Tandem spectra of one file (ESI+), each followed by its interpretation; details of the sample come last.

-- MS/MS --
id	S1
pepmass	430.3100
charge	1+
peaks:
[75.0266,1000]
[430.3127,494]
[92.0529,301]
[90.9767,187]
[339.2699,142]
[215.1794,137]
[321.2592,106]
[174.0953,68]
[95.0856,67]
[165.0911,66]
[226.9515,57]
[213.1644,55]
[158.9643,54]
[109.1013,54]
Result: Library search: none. Formula: undetermined. Fragments with one fitting formula: 109.1013 C8H13+, 95.0856 C7H11+. Retention time: 5.9 min.

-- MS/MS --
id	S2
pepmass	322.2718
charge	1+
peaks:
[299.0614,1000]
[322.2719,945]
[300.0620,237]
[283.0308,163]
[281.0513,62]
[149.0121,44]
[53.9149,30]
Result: The ion is C18H37NNaO2+. Another ion of the same compound would help confirm this. Some main peaks are unassigned, so the spectrum may be mixed. Retention time: 5.9 min.

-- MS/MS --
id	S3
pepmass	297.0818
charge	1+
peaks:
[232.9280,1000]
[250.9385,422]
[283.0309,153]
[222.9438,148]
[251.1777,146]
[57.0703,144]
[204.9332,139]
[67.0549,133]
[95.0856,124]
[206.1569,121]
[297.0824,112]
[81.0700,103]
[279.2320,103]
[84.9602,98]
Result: Reads as metal adduct ion. This scan alone may not settle the call. Confidence 0.71. Retention time: 5.9 min.

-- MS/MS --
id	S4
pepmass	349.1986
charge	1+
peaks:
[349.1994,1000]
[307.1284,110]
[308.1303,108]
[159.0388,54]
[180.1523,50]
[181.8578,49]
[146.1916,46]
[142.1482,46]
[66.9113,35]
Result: The ion is C18H30NaO5+. Another ion of the same compound would help confirm this. Retention time: 5.8 min.

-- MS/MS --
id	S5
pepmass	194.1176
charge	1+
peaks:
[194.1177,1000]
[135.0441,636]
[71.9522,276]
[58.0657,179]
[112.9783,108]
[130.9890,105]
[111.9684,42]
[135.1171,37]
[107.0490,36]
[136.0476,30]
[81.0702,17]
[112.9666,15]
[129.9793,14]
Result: Ion C11H16NO2+, likely [M]+ of C11H16NO2; structure open. Confidence 0.81. Retention time: 5.8 min.
Candidates for C11H16NO2 [M]+, with the chance of each: (4-carboxyphenyl)methyl-trimethylazanium, C[N+](C)(C)Cc1ccc(C(=O)O)cc1 (0.48) | (3-carboxyphenyl)methyl-trimethylazanium, C[N+](C)(C)Cc1cccc(C(=O)O)c1 (0.03) | something else (0.49)
Peaks: 194.1177 C11H16NO2+ (precursor) | 135.1171 C10H15+ (CHNO2 lost) | 135.0441 C8H7O2+ (C3H9N lost) | 107.0490 C7H7O+ (C4H9NO lost) | 58.0657 C3H8N+

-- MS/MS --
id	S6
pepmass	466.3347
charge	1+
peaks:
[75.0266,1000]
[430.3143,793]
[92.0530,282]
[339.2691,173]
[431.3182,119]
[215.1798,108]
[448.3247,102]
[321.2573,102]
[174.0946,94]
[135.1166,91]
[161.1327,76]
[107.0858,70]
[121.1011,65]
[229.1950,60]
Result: [M+H]+ of C27H47NO3S; a weak lead is CSCCNC(=O)CCC(C)C1CCC2C3CCC4CC(O)CCC4(C)C3CC(O)C12C or something close to it. Class: Steroids and steroid derivatives. Confidence 0.52. Retention time: 5.9 min.
Candidates for C27H47NO3S [M+H]+, with the chance of each: CSCCNC(=O)CCC(C)C1CCC2C3CCC4CC(O)CCC4(C)C3CC(O)C12C (0.30) | CSCCNC(=O)CCC(C)C1CCC2C3C(O)CC4CC(O)CCC4(C)C3CCC12C (0.19) | something else (0.51)
Peaks: 448.3247 C27H46NO2S+ (H2O lost) | 430.3143 C27H44NOS+ (2 H2O lost) | 339.2691 C24H35O+ | 321.2573 C24H33+ | 229.1950 C17H25+ | 215.1798 C16H23+ | 174.0946 C8H16NOS+ | 161.1327 C12H17+ | 135.1166 C10H15+ | 121.1011 C9H13+ | 107.0858 C8H11+ | 92.0530 C3H10NS+ | 75.0266 C3H7S+

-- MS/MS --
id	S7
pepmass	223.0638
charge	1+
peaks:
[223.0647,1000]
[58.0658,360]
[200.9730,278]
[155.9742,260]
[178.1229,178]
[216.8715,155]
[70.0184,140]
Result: Reads as inorganic or metal-containing ion. This scan alone may not settle the call. Confidence 0.78. Retention time: 5.9 min.

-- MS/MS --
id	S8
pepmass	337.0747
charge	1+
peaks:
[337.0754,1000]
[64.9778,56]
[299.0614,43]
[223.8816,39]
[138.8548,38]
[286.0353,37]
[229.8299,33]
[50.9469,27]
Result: Reads as siloxane background ion. This scan alone may not settle the call. Confidence 0.93. Retention time: 5.9 min.

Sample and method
Organism or sample type: Rattus norvegicus
Mass spectrometer: Q Exactive
Preparation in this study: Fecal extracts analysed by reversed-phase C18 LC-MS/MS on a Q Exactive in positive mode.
Setting: chronic disruption of rhythms
Treatment: prebiotic diet
Material: feces
Data set: ONR Primary - Rat - fecal
Repository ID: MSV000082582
